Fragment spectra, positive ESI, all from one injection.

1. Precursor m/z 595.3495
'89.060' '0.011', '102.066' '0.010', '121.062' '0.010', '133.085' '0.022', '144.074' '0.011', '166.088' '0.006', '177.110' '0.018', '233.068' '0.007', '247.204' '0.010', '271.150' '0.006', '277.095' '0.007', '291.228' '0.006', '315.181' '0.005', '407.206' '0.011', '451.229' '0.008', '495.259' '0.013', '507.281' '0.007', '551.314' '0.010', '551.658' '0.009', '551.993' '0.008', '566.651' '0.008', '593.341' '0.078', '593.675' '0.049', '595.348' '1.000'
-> Fragments with one fitting formula: 133.085 C6H13O3+, 89.060 C4H9O2+. RT = 6.9 min

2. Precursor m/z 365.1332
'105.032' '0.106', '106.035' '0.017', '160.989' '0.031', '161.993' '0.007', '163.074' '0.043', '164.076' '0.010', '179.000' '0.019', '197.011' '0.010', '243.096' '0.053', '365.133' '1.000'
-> [M+Na]+ of C20H22O5; best candidate, uncertain: Di(propylene glycol) dibenzoate, CC(COCC(C)OC(=O)c1ccccc1)OC(=O)c1ccccc1. Class: Benzene and substituted derivatives. Confidence 0.54. RT = 6.8 min.
Assigned peaks: 105.032 C7H5O+; 163.074 C10H11O2+; 243.096 C13H16NaO3+ (C7H6O2 lost); 365.133 C20H22NaO5+ (precursor)
Possible structures for C20H22O5 [M+Na]+ (probability): Di(propylene glycol) dibenzoate, CC(COCC(C)OC(=O)c1ccccc1)OC(=O)c1ccccc1: 54%; 2-(2-benzoyloxypropoxy)propyl benzoate, CC(COC(=O)c1ccccc1)OCC(C)OC(=O)c1ccccc1: 16%; 2-(1-benzoyloxypropan-2-yloxy)propyl benzoate, CC(COC(=O)c1ccccc1)OC(C)COC(=O)c1ccccc1: 7%; other: 23%

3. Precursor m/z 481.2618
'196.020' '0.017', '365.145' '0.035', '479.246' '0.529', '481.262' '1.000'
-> Ion formula probably C20H42NaO11+. This ion alone may not settle the call. RT = 3.1 min

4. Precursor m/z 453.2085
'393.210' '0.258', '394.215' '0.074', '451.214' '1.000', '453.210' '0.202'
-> Ion formula C18H38KO10+; adduct and structure open. This ion alone may not settle the call. Much of the strong signal is not assigned to this ion. RT = 3.0 min

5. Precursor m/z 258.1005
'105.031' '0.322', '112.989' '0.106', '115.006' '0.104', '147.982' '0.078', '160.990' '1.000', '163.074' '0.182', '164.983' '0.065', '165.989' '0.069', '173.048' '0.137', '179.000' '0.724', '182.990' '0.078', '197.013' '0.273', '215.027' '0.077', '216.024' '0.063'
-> Likely metal adduct ion. Confidence 0.55. RT = 4.7 min

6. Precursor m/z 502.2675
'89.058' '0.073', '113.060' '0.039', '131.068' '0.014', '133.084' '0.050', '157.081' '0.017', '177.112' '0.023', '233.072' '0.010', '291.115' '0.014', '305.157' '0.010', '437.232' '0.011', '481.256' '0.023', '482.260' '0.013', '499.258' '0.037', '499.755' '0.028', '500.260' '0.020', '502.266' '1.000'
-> Precursor loses HF to 482.260. Fragments with one fitting formula: 113.060 C6H9O2+, 89.058 C4H9O2+. RT = 3.6 min

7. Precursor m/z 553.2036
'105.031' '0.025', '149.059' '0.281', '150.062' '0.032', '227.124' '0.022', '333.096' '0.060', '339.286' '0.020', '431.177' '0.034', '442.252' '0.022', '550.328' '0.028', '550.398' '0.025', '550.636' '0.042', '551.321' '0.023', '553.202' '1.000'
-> Ion formula probably C28H34NaO10+. Confidence 0.61. RT = 6.7 min.
Assigned peaks: 105.031 C5H6NaO+; 149.059 C9H9O2+; 227.124 C10H20NaO4+; 333.096 C17H17O7+; 431.177 C25H28NaO5+ (C3H6O5 lost); 553.202 C28H34NaO10+ (precursor)

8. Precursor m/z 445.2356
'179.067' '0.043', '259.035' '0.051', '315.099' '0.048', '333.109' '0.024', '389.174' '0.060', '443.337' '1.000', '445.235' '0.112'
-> Ion formula probably C20H39NaO7P+. This scan alone may not settle the call. Much of the strong signal is not assigned to this ion. RT = 7.5 min

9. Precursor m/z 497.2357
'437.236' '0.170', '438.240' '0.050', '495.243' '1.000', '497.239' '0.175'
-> Ion formula C20H42KO11+; adduct and structure open. This ion alone may not settle the call. Much of the strong signal is not assigned to this ion. RT = 3.2 min

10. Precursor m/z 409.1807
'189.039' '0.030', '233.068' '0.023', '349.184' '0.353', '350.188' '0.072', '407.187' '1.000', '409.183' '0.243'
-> Ion formula probably C16H34KO9+. This ion alone may not settle the call. Much of the strong signal is not assigned to this ion. RT = 2.9 min

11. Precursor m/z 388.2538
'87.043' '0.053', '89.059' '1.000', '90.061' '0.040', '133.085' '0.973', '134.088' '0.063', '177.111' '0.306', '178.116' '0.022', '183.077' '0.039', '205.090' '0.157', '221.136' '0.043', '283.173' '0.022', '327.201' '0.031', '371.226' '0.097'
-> Likely Octaethylene glycol, OCCOCCOCCOCCOCCOCCOCCOCCO (C16H34O9, [M+NH4]+). Class: Organooxygen compounds. Confidence 0.88. RT = 2.9 min.
Assigned peaks: 87.043 C4H7O2+; 89.059 C4H9O2+ from *CCOCCO; 133.085 C6H13O3+ from *CCOCCOCCO; 177.111 C8H17O4+ from *CCOCCOCCOCCO; 371.226 C16H35O9+ (NH3 lost)
Possible structures for C16H34O9 [M+NH4]+ (probability): Octaethylene glycol, OCCOCCOCCOCCOCCOCCOCCOCCO: 88%; other: 12%

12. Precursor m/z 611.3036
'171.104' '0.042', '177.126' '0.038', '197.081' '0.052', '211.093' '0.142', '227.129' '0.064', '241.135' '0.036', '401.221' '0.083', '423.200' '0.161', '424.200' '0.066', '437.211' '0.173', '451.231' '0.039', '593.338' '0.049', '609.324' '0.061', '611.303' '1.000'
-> Ion formula probably C29H48NaO12+. RT = 5.7 min.
Assigned peaks: 177.126 C12H17O+; 197.081 C10H13O4+; 211.093 C9H16NaO4+; 423.200 C22H31O8+ (C7H17NaO4 lost); 451.231 C24H35O8+ (C5H13NaO4 lost); 611.303 C29H48NaO12+ (precursor)

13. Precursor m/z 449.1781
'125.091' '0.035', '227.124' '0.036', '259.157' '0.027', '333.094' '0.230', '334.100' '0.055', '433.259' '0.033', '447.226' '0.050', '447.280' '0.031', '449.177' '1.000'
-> Ion formula probably C21H30NaO9+. This scan alone may not settle the call. RT = 5.1 min

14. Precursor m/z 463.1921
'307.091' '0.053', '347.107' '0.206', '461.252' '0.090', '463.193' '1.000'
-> Ion C22H32NaO9+, likely [M+Na]+ of C22H32O9; structure open. This scan alone may not settle the call. Confidence 0.82. RT = 5.3 min.
Assigned peaks: 347.107 C16H20NaO7+ (C6H12O2 lost); 463.193 C22H32NaO9+ (precursor)

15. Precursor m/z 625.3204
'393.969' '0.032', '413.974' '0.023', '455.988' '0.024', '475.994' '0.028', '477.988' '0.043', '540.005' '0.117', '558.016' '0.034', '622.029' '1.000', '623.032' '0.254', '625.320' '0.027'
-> Ion formula C30H50NaO12+; adduct and structure open. This ion alone may not settle the call. Much of the strong signal is not assigned to this ion. RT = 5.9 min

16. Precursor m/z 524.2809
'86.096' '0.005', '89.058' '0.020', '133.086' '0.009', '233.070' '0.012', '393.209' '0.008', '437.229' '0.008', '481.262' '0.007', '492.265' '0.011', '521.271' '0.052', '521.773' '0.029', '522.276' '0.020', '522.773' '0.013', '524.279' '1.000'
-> Fragments with one fitting formula: 133.086 C6H13O3+, 89.058 C4H9O2+, 86.096 C5H12N+. RT = 3.7 min

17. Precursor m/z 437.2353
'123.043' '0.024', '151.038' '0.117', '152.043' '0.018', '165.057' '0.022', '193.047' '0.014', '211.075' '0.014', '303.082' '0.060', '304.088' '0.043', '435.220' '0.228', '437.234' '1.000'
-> Ion formula C18H38NaO10+; adduct and structure open. This ion alone may not settle the call. RT = 2.9 min

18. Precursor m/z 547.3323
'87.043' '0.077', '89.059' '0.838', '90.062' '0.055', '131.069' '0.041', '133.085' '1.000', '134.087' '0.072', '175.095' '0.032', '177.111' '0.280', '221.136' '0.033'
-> Likely dodecaethylene glycol, OCCOCCOCCOCCOCCOCCOCCOCCOCCOCCOCCOCCO (C24H50O13, [M+H]+). Class: Organooxygen compounds. Confidence 0.83. RT = 3.3 min.
Assigned peaks: 87.043 C4H7O2+; 89.059 C4H9O2+ from *CCOCCO; 131.069 C6H11O3+; 133.085 C6H13O3+ from *CCOCCOCCO; 177.111 C8H17O4+ from *CCOCCOCCOCCO
Possible structures for C24H50O13 [M+H]+ (probability): dodecaethylene glycol, OCCOCCOCCOCCOCCOCCOCCOCCOCCOCCOCCOCCO: 83%; other: 17%

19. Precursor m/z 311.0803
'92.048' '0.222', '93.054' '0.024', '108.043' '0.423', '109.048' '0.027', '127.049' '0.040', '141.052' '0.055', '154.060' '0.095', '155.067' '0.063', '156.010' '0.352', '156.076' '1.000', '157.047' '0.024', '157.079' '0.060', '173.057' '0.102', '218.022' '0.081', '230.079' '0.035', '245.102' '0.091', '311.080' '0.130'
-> Likely Sulfadimethoxine, COc1cc(NS(=O)(=O)c2ccc(N)cc2)nc(OC)n1 (C12H14N4O4S, [M+H]+). Class: Benzene and substituted derivatives. Confidence 0.79. RT = 3.9 min.
Assigned peaks: 92.048 C6H6N+ from *c1ccc(N)cc1; 108.043 C6H6NO+; 154.060 C6H8N3O2+ from *Nc1cc(OC)nc(OC)n1; 156.010 C6H6NO2S+ from *S(=O)(=O)c1ccc(N)cc1; 156.076 C6H10N3O2+ from *Nc1cc(OC)nc(OC)n1; 173.057 C9H7N3O+•; 218.022 C6H8N3O4S+ from *S(=O)(=O)Nc1cc(OC)nc(OC)n1; 245.102 C12H13N4O2+ (H2O2S lost); 311.080 C12H15N4O4S+ (precursor)
Possible structures for C12H14N4O4S [M+H]+ (probability): Sulfadimethoxine, COc1cc(NS(=O)(=O)c2ccc(N)cc2)nc(OC)n1: 79%; sulphamoprine, COc1cc(OC)nc(NS(=O)(=O)c2ccc(N)cc2)n1: 9%; Sulfadoxine, COc1ncnc(NS(=O)(=O)c2ccc(N)cc2)c1OC: 5%; other: 7%

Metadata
Species: Homo sapiens
Instrument: maXis
Treatment: before probiotic supplement
Method: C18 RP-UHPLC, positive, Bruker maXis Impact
Clinical group: pregnant
Material: vaginal swab
Study: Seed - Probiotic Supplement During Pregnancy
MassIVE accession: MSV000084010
